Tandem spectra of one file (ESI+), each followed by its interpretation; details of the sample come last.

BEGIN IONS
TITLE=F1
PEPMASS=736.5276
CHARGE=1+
67.054 26 C5H7+
69.070 11 C5H9+
79.054 18 C6H7+
81.070 22 C6H9+
91.054 17 C7H7+
93.070 20 C7H9+
95.086 20 C7H11+
105.070 12 C8H9+
107.085 11 C8H11+
109.102 8 C8H13+
119.086 11 C9H11+
121.101 10 C9H13+
131.086 10 C10H11+
133.101 9 C10H13+
350.245 30 C17H37NO4P+
359.258 28 C23H35O3+
361.273 32 C23H37O3+
373.275 13
376.261 13 C19H39NO4P+
378.277 15 C19H41NO4P+
387.289 100 C25H39O3+
595.509 16 C40H67O3+
END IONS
Best ion formula, uncertain: C42H75NO7P+. It comes off at 137 s.

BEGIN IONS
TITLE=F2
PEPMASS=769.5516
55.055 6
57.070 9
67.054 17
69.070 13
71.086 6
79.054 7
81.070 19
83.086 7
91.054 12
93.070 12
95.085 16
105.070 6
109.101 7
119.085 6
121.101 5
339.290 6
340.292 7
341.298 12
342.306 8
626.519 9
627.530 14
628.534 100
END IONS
Mass differences fit C2H8NO4P to 628.534. By mass alone: 121.101 C9H13+, 119.085 C9H11+, 109.101 C8H13+, 105.070 C8H9+, 95.085 C7H11+, 93.070 C7H9+, 91.054 C7H7+, 83.086 C6H11+, 81.070 C6H9+, 79.054 C6H7+, 71.086 C5H11+, 69.070 C5H9+, 67.054 C5H7+, 57.070 C4H9+, 55.055 C4H7+. No confident formula. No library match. It comes off at 137 s.

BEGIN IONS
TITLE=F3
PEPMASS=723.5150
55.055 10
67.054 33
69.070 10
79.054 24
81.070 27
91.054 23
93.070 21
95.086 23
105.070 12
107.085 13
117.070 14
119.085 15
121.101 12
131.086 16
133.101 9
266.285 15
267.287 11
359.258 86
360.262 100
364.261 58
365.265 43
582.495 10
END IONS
Best ion formula, uncertain: C41H73NO7P+. The selected precursor is its M+1 isotope peak. It comes off at 138 s.

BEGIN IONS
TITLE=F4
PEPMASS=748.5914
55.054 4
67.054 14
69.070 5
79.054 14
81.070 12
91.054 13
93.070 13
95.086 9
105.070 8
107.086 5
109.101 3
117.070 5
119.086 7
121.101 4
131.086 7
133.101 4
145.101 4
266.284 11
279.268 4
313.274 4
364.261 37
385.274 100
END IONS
By mass alone: 131.086 C10H11+, 119.086 C9H11+, 117.070 C9H9+, 107.086 C8H11+, 105.070 C8H9+, 95.086 C7H11+, 93.070 C7H9+, 91.054 C7H7+, 81.070 C6H9+, 79.054 C6H7+, 67.054 C5H7+. Ranked ion formulas (unconfirmed): C41H82NO10+, score 0.33. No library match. It comes off at 139 s.

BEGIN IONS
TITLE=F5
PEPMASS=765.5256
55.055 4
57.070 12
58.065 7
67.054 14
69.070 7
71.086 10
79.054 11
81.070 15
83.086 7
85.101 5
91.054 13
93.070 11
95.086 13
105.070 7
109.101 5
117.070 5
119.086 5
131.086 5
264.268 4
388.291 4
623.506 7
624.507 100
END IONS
Composition C43H75NO8P+; not identified further. The selected precursor is its M+1 isotope peak. It comes off at 140 s.

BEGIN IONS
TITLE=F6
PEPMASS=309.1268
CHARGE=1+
59.061 5 C2H7N2+
87.026 2
91.054 5 C7H7+ benzyl/tropylium
100.039 9 C4H6NO2+
102.037 2
104.053 2
128.053 41 C6H10NS+
136.076 8 C8H10NO+ (*NC(=O)Cc1ccccc1)
146.063 6 C6H12NOS+
164.053 2
174.058 59 C7H12NO2S+ (*CC1NC(C(=O)O)C(C)(C)S1)
177.102 7 C10H13N2O+
207.794 1
263.122 13 C14H19N2OS+ (CH2O2 lost)
292.101 1
309.127 100 C15H21N2O3S+ precursor
END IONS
Likely benzylpenilloic acid, CC1(C)SC(CNC(=O)Cc2ccccc2)NC1C(=O)O (C15H20N2O3S, [M+H]+). It comes off at 141 s.
Ranked candidates for C15H20N2O3S [M+H]+: benzylpenilloic acid, CC1(C)SC(CNC(=O)Cc2ccccc2)NC1C(=O)O: 0.78; other: 0.22

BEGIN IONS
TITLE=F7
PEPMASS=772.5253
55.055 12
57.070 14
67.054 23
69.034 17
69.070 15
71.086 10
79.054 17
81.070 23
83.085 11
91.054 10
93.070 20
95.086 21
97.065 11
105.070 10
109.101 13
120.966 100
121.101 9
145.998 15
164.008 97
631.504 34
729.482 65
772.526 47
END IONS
By mass alone: 121.101 C9H13+, 109.101 C8H13+, 105.070 C8H9+, 97.065 C6H9O+, 95.086 C7H11+, 93.070 C7H9+, 91.054 C7H7+, 83.085 C6H11+, 81.070 C6H9+, 79.054 C6H7+, 71.086 C5H11+, 69.070 C5H9+, 69.034 C4H5O+, 67.054 C5H7+, 57.070 C4H9+, 55.055 C4H7+. No confident formula. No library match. It comes off at 145 s.

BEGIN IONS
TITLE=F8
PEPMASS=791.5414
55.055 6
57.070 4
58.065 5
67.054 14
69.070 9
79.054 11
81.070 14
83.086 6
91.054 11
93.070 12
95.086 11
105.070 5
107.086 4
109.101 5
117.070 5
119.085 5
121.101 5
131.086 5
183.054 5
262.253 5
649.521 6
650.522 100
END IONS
Composition C45H77NO8P+; not identified further. The selected precursor is its M+1 isotope peak. It comes off at 146 s.

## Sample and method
MS platform: Q Exactive HF
Preparation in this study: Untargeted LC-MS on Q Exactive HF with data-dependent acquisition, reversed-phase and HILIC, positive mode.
Run details: method: HILIC, positive mode, DDA; run type: pooled QC
Study: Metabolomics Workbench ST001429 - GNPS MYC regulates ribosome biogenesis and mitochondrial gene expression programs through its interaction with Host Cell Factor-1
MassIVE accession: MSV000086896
